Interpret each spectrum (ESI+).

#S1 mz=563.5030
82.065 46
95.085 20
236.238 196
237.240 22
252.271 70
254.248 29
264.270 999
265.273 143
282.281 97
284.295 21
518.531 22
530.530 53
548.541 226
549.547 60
Ion formula probably C36H67O4+. This scan alone may not settle the call. Much of the strong signal is not assigned to this ion. Elutes at 9.1 min.

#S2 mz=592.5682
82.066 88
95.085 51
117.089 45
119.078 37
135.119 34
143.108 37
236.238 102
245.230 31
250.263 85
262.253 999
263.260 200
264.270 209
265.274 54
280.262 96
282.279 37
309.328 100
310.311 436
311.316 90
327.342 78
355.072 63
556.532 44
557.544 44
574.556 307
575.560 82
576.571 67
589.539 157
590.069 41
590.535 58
Probably Cer 38:2;O2, C38H73NO3, as [M+H]+. Estimated probability 0.74. Elutes at 9.1 min.
Fragment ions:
  236.238 C16H30N+
  262.253 C18H32N+
  264.270 C18H34N+
  310.311 C20H40NO+
  574.556 C38H72NO2+

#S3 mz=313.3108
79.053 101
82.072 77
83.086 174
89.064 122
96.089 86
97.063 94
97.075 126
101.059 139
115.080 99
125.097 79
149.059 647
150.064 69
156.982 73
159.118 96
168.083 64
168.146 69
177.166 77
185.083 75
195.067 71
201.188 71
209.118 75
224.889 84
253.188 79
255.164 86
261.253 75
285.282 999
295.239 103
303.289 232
Ion formula probably C20H41O2+. Much of the strong signal is not assigned to this ion. Elutes at 9.1 min.

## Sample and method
Organism: Homo sapiens
Instrument: maXis
Material: stool
Extract: ethanol extraction
Recent antibiotic use: <1 month
Clinical group: rotavirus vaccine non-responder
Dataset: CMI - UVA Fecal Metabolomics 10.11.2018
MassIVE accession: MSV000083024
